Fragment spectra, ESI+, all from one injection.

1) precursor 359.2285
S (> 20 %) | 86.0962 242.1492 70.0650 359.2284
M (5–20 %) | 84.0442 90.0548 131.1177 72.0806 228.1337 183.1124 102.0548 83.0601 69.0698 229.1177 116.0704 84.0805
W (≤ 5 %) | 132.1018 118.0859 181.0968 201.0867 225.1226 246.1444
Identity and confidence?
[M+H]+ of C16H30N4O5; a weak lead is Ile-Gln-Val, CCC(C)C(N)C(=O)NC(CCC(N)=O)C(=O)NC(C(=O)O)C(C)C or something close to it. Class: Carboxylic acids and derivatives. (p = 0.52). RT = 3.9 min.
Assigned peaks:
  69.0698 C5H9+
  70.0650 C4H8N+
  72.0806 C4H10N+
  83.0601 C4H7N2+
  84.0442 C4H6NO+
  84.0805 C5H10N+
  86.0962 C5H12N+
  90.0548 C3H8NO2+
  102.0548 C4H8NO2+
  116.0704 C5H10NO2+
  118.0859 C5H12NO2+
  131.1177 C6H15N2O+
  132.1018 C6H14NO2+
  181.0968 C9H13N2O2+
  183.1124 C9H15N2O2+
  201.0867 C8H13N2O4+
  225.1226 C11H17N2O3+
  228.1337 C10H18N3O3+
  229.1177 C10H17N2O4+
  242.1492 C11H20N3O3+
  359.2284 C16H31N4O5+ precursor
Ranked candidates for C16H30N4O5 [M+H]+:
  Ile-Gln-Val, CCC(C)C(N)C(=O)NC(CCC(N)=O)C(=O)NC(C(=O)O)C(C)C 38%
  Leu-Gln-Val, CC(C)CC(N)C(=O)NC(CCC(N)=O)C(=O)NC(C(=O)O)C(C)C 11%
  not listed 51%

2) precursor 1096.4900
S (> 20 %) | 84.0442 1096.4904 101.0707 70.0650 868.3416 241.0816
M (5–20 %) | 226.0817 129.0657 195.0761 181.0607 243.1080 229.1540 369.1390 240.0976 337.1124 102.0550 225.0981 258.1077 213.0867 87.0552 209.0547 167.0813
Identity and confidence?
By mass alone: 167.0813 C8H11N2O2+, 129.0657 C5H9N2O2+, 102.0550 C4H8NO2+, 101.0707 C4H9N2O+, 87.0552 C3H7N2O+, 84.0442 C4H6NO+, 70.0650 C4H8N+. RT = 3.9 min

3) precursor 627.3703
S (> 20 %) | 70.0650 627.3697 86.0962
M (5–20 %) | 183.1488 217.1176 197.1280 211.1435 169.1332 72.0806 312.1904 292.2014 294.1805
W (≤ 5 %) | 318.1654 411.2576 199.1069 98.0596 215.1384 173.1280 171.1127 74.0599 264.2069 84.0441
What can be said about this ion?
[M+H]+ of C29H50N6O9; a weak lead is CCC(C)C(NC(=O)C1CCCN1C(=O)C(N)C(C)C)C(=O)NC(C(=O)N1CCCC1C(=O)NC(C(=O)O)C(C)O)C(C)O or something close to it. Class: Polypeptides. (p = 0.52). RT = 3.9 min.
Assigned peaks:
  70.0650 C4H8N+
  72.0806 C4H10N+
  86.0962 C5H12N+
  169.1332 C9H17N2O+
  183.1488 C10H19N2O+
  197.1280 C10H17N2O2+
  211.1435 C11H19N2O2+
  217.1176 C9H17N2O4+
  292.2014 C16H26N3O2+
  294.1805 C15H24N3O3+
  627.3697 C29H51N6O9+ precursor
Ranked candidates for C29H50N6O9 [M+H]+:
  CCC(C)C(NC(=O)C1CCCN1C(=O)C(N)C(C)C)C(=O)NC(C(=O)N1CCCC1C(=O)NC(C(=O)O)C(C)O)C(C)O 20%
  CCC(C)C(N)C(=O)N1CCCC1C(=O)NC(C(=O)NC(C(=O)N1CCCC1C(=O)NC(C(=O)O)C(C)O)C(C)O)C(C)C (in silico) 4%
  not listed 76%

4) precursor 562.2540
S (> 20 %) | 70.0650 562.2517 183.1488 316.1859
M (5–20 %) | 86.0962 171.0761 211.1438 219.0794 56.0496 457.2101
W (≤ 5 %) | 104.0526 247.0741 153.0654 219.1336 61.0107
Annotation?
C23H40N5O9S+; most likely C23H39N5O9S as [M+H]+. No structure assigned. (p = 0.81). RT = 3.9 min.
Assigned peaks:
  56.0496 C3H6N+
  70.0650 C4H8N+
  86.0962 C5H12N+
  171.0761 C7H11N2O3+
  183.1488 C10H19N2O+
  211.1438 C11H19N2O2+
  316.1859 C14H26N3O5+
  457.2101 C20H33N4O6S+
  562.2517 C23H40N5O9S+ precursor
Ranked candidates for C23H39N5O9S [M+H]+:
  CSCCC(NC(=O)C(N)CC(=O)O)C(=O)N1CCCC1C(=O)NC(CC(C)C)C(=O)NC(CO)C(=O)O (in silico) 11%
  not listed 89%

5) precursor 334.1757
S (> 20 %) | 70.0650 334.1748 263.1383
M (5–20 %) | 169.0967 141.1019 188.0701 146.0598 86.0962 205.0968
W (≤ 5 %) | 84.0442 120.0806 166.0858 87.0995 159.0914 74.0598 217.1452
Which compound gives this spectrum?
Likely Ala-Pro-Phe, CC(N)C(=O)N1CCCC1C(=O)NC(Cc1ccccc1)C(=O)O or a close isomer (C17H23N3O4, [M+H]+). Class: Polypeptides. (p = 0.75). RT = 3.9 min.
Assigned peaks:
  70.0650 C4H8N+
  84.0442 C4H6NO+
  86.0962 C5H12N+
  120.0806 C8H10N+
  141.1019 C7H13N2O+
  146.0598 C9H8NO+
  169.0967 C8H13N2O2+
  188.0701 C11H10NO2+
  205.0968 C11H13N2O2+
  263.1383 C14H19N2O3+ (loss of C3H5NO)
  334.1748 C17H24N3O4+ precursor
Ranked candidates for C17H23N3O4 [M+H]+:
  Ala-Pro-Phe, CC(N)C(=O)N1CCCC1C(=O)NC(Cc1ccccc1)C(=O)O 75%
  not listed 25%

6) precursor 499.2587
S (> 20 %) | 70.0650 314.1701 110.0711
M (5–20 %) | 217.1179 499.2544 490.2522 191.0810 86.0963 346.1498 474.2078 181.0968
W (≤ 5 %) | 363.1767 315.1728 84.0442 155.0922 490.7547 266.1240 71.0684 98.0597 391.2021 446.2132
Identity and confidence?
By mass alone: 110.0711 C5H8N3+, 86.0963 C5H12N+, 70.0650 C4H8N+. RT = 3.9 min

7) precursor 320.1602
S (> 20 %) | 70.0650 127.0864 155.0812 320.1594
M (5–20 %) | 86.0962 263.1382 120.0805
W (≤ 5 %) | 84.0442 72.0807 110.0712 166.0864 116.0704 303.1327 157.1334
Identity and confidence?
[M+H]+ of C16H21N3O4; a weak lead is Gly-Phe-Pro, NCC(=O)NC(Cc1ccccc1)C(=O)N1CCCC1C(=O)O or something close to it. (p = 0.51). RT = 3.9 min.
Assigned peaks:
  70.0650 C4H8N+
  84.0442 C4H6NO+
  86.0962 C5H12N+
  120.0805 C8H10N+
  127.0864 C6H11N2O+
  155.0812 C7H11N2O2+
  263.1382 C14H19N2O3+ (loss of C2H3NO)
  320.1594 C16H22N3O4+ precursor
Ranked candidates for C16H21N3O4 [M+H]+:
  Gly-Phe-Pro, NCC(=O)NC(Cc1ccccc1)C(=O)N1CCCC1C(=O)O 34%
  Gly-Pro-Phe, NCC(=O)N1CCCC1C(=O)NC(Cc1ccccc1)C(=O)O 15%
  not listed 51%

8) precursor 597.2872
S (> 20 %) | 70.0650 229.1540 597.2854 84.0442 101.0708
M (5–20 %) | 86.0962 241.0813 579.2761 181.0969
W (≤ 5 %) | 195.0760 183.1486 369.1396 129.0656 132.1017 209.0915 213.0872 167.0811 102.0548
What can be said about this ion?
C26H41N6O10+; most likely C26H40N6O10 as [M+H]+. No structure assigned. (p = 0.82). RT = 4.0 min.
Assigned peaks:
  70.0650 C4H8N+
  84.0442 C4H6NO+
  86.0962 C5H12N+
  101.0708 C4H9N2O+
  181.0969 C9H13N2O2+
  183.1486 C10H19N2O+
  195.0760 C9H11N2O3+
  229.1540 C11H21N2O3+
  241.0813 C10H13N2O5+
  579.2761 C26H39N6O9+ (loss of H2O)
  597.2854 C26H41N6O10+ precursor

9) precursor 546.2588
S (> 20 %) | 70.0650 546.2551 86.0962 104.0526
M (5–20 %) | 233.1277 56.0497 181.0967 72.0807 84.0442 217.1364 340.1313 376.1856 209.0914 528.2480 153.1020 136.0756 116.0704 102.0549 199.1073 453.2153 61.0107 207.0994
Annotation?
By mass alone: 153.1020 C8H13N2O+, 136.0756 C8H10NO+, 116.0704 C5H10NO2+, 102.0549 C4H8NO2+, 86.0962 C5H12N+, 84.0442 C4H6NO+, 72.0807 C4H10N+, 70.0650 C4H8N+, 56.0497 C3H6N+. RT = 4.0 min

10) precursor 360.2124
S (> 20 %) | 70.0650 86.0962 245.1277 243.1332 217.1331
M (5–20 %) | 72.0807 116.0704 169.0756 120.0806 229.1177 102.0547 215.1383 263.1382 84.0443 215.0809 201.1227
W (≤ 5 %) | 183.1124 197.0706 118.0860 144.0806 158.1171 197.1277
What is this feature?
C16H30N3O6+; most likely C16H29N3O6 as [M+H]+. No structure assigned. (p = 0.83). RT = 4.0 min.
Assigned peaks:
  70.0650 C4H8N+
  72.0807 C4H10N+
  84.0443 C4H6NO+
  86.0962 C5H12N+
  102.0547 C4H8NO2+
  116.0704 C5H10NO2+
  120.0806 C8H10N+
  169.0756 C11H9N2+
  183.1124 C9H15N2O2+
  201.1227 C9H17N2O3+
  215.1383 C10H19N2O3+
  217.1331 C13H17N2O+
  229.1177 C10H17N2O4+
  243.1332 C11H19N2O4+
  245.1277 C14H17N2O2+
  263.1382 C14H19N2O3+ (loss of C2H11NO3)

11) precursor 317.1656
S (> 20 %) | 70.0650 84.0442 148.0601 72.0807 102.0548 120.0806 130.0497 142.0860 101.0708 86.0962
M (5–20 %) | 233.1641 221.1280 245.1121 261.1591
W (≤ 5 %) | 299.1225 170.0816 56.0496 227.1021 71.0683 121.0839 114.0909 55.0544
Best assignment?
By mass alone: 142.0860 C7H12NO2+, 130.0497 C5H8NO3+, 120.0806 C8H10N+, 102.0548 C4H8NO2+, 101.0708 C4H9N2O+, 86.0962 C5H12N+, 84.0442 C4H6NO+, 72.0807 C4H10N+, 70.0650 C4H8N+. RT = 4.0 min

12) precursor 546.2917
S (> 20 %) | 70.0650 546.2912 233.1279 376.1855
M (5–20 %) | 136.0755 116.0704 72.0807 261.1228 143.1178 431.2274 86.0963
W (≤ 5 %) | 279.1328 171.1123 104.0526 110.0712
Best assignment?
[M+H]+ of C27H39N5O7; a weak lead is CC(N)C(=O)NC(C(=O)N1CCCC1C(=O)NC(Cc1ccc(O)cc1)C(=O)N1CCCC1C(=O)O)C(C)C or something close to it. Class: Polypeptides. (p = 0.57). RT = 4.0 min.
Assigned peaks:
  70.0650 C4H8N+
  72.0807 C4H10N+
  86.0963 C5H12N+
  116.0704 C5H10NO2+
  136.0755 C8H10NO+
  143.1178 C7H15N2O+
  233.1279 C13H17N2O2+
  261.1228 C14H17N2O3+
  376.1855 C19H26N3O5+
  431.2274 C22H31N4O5+
  546.2912 C27H40N5O7+ precursor
Ranked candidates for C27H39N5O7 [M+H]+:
  CC(N)C(=O)NC(C(=O)N1CCCC1C(=O)NC(Cc1ccc(O)cc1)C(=O)N1CCCC1C(=O)O)C(C)C 57%
  not listed 43%

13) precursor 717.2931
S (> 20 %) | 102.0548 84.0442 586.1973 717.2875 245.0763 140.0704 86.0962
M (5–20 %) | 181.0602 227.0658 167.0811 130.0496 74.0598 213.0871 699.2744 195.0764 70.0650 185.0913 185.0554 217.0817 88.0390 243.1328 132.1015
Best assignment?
By mass alone: 167.0811 C8H11N2O2+, 140.0704 C7H10NO2+, 132.1015 C6H14NO2+, 130.0496 C5H8NO3+, 102.0548 C4H8NO2+, 88.0390 C3H6NO2+, 86.0962 C5H12N+, 84.0442 C4H6NO+, 74.0598 C3H8NO+, 70.0650 C4H8N+. RT = 4.1 min

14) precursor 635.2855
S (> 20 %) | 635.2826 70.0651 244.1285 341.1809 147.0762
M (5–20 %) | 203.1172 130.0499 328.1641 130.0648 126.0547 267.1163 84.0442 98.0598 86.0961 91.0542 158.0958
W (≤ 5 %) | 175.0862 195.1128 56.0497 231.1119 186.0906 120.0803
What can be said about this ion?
Tentative composition C29H43N6O8S+. (p = 0.87). RT = 4.1 min.
Assigned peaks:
  56.0497 C3H6N+
  70.0651 C4H8N+
  84.0442 C4H6NO+
  86.0961 C5H12N+
  91.0542 C7H7+
  98.0598 C5H8NO+
  126.0547 C6H8NO2+
  130.0499 C5H8NO3+
  130.0648 C9H8N+
  147.0762 C5H11N2O3+
  158.0958 C11H12N+
  175.0862 C10H11N2O+
  195.1128 C10H15N2O2+
  203.1172 C12H15N2O+
  231.1119 C13H15N2O2+
  244.1285 C10H18N3O4+
  341.1809 C15H25N4O5+
  635.2826 C29H43N6O8S+ precursor

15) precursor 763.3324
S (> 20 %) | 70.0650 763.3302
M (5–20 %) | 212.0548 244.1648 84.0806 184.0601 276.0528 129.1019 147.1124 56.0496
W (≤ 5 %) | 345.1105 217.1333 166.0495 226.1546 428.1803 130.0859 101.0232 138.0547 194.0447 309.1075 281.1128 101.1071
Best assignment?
C35H51N6O11S+; most likely C35H50N6O11S as [M+H]+. No structure assigned. (p = 0.86). RT = 4.1 min.
Assigned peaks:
  56.0496 C3H6N+
  70.0650 C4H8N+
  84.0806 C5H10N+
  129.1019 C6H13N2O+
  147.1124 C6H15N2O2+
  184.0601 C8H10NO4+
  212.0548 C9H10NO5+
  217.1333 C13H17N2O+
  244.1648 C11H22N3O3+
  763.3302 C35H51N6O11S+ precursor

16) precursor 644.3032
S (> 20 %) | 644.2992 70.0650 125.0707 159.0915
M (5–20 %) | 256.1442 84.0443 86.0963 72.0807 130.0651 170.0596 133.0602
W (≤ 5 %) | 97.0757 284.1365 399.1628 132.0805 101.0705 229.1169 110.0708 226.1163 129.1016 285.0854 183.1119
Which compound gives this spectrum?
Formula candidates: C29H46N3O13+ (score 0.19, explains 94%). By mass alone: 159.0915 C10H11N2+, 130.0651 C9H8N+, 125.0707 C6H9N2O+, 86.0963 C5H12N+, 84.0443 C4H6NO+, 72.0807 C4H10N+, 70.0650 C4H8N+. RT = 4.1 min

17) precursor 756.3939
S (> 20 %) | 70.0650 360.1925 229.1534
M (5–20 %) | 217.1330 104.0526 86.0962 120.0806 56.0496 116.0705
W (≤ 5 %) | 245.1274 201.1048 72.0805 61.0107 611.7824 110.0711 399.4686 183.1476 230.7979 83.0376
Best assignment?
By mass alone: 120.0806 C8H10N+, 116.0705 C5H10NO2+, 86.0962 C5H12N+, 70.0650 C4H8N+, 56.0496 C3H6N+. RT = 4.1 min

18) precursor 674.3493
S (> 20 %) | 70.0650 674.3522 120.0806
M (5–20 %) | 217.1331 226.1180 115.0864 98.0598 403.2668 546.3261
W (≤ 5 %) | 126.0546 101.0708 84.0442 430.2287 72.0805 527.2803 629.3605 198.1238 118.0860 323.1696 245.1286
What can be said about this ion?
[M+H]+ of C32H47N7O9; a weak lead is CC(C)C(NC(=O)C(CO)NC(=O)C(CCC(N)=O)NC(=O)C1CCCN1C(=O)C1CCCN1C(=O)C(N)Cc1ccccc1)C(=O)O or something close to it. Class: Polypeptides. (p = 0.69). RT = 4.2 min.
Assigned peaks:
  70.0650 C4H8N+
  98.0598 C5H8NO+
  101.0708 C4H9N2O+
  115.0864 C5H11N2O+
  120.0806 C8H10N+
  126.0546 C6H8NO2+
  217.1331 C13H17N2O+
  226.1180 C10H16N3O3+
  403.2668 C17H35N6O5+
  674.3522 C32H48N7O9+ precursor
Ranked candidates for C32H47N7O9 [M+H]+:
  CC(C)C(NC(=O)C(CO)NC(=O)C(CCC(N)=O)NC(=O)C1CCCN1C(=O)C1CCCN1C(=O)C(N)Cc1ccccc1)C(=O)O 69%
  not listed 31%

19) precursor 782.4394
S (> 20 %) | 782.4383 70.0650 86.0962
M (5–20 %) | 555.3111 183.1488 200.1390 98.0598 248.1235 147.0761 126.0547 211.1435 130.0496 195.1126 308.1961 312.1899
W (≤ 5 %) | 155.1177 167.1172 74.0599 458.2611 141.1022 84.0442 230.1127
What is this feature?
[M+H]+ of C35H59N9O11; a weak lead is CCC(C)C(NC(=O)C(N)CC(N)=O)C(=O)N1CCCC1C(=O)N1CCCC1C(=O)NC(CC(C)C)C(=O)NC(C(=O)NC(CCC(N)=O)C(=O)O)C(C)O or something close to it. Class: Polypeptides. (p = 0.51). RT = 4.2 min.
Assigned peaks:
  70.0650 C4H8N+
  74.0599 C3H8NO+
  84.0442 C4H6NO+
  86.0962 C5H12N+
  98.0598 C5H8NO+
  126.0547 C6H8NO2+
  130.0496 C5H8NO3+
  141.1022 C7H13N2O+
  147.0761 C5H11N2O3+
  155.1177 C8H15N2O+
  167.1172 C9H15N2O+
  183.1488 C10H19N2O+
  195.1126 C10H15N2O2+
  200.1390 C9H18N3O2+
  211.1435 C11H19N2O2+
  248.1235 C9H18N3O5+
  308.1961 C16H26N3O3+
  312.1899 C11H22N9O2+
  782.4383 C35H60N9O11+ precursor
Ranked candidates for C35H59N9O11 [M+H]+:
  CCC(C)C(NC(=O)C(N)CC(N)=O)C(=O)N1CCCC1C(=O)N1CCCC1C(=O)NC(CC(C)C)C(=O)NC(C(=O)NC(CCC(N)=O)C(=O)O)C(C)O 10%
  not listed 90%

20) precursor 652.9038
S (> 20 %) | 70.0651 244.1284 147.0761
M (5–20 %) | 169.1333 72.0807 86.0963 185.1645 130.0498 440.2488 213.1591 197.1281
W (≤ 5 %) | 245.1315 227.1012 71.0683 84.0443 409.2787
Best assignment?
By mass alone: 169.1333 C9H17N2O+, 147.0761 C5H11N2O3+, 130.0498 C5H8NO3+, 86.0963 C5H12N+, 72.0807 C4H10N+, 70.0651 C4H8N+. RT = 4.2 min

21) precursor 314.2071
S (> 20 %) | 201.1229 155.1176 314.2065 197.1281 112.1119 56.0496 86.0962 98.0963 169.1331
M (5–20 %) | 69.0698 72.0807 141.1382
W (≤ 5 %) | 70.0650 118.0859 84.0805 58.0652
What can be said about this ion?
C15H28N3O4+; most likely C15H27N3O4 as [M+H]+. No structure assigned. Class: Carboxylic acids and derivatives. (p = 0.79). RT = 4.2 min.
Assigned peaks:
  56.0496 C3H6N+
  69.0698 C5H9+
  70.0650 C4H8N+
  72.0807 C4H10N+
  86.0962 C5H12N+
  98.0963 C6H12N+
  112.1119 C7H14N+
  141.1382 C8H17N2+
  155.1176 C8H15N2O+
  169.1331 C9H17N2O+
  197.1281 C10H17N2O2+
  201.1229 C9H17N2O3+
  314.2065 C15H28N3O4+ precursor

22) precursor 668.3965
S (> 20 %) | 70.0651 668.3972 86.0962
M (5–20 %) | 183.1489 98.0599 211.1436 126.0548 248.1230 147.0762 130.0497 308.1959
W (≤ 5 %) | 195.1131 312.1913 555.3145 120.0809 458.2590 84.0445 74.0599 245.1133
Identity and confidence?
[M+H]+ of C31H53N7O9; a weak lead is CCC(C)C(N)C(=O)N1CCCC1C(=O)N1CCCC1C(=O)NC(CC(C)C)C(=O)NC(C(=O)NC(CCC(N)=O)C(=O)O)C(C)O or something close to it. Class: Polypeptides. (p = 0.52). RT = 4.2 min.
Assigned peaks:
  70.0651 C4H8N+
  86.0962 C5H12N+
  98.0599 C5H8NO+
  126.0548 C6H8NO2+
  130.0497 C5H8NO3+
  147.0762 C5H11N2O3+
  183.1489 C10H19N2O+
  195.1131 C10H15N2O2+
  211.1436 C11H19N2O2+
  308.1959 C16H26N3O3+
  668.3972 C31H54N7O9+ precursor
Ranked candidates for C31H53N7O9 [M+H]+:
  CCC(C)C(N)C(=O)N1CCCC1C(=O)N1CCCC1C(=O)NC(CC(C)C)C(=O)NC(C(=O)NC(CCC(N)=O)C(=O)O)C(C)O 20%
  not listed 80%

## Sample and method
MS platform: Q Exactive
Run type: blank
Data set: P aeruginosa specialized metabolome
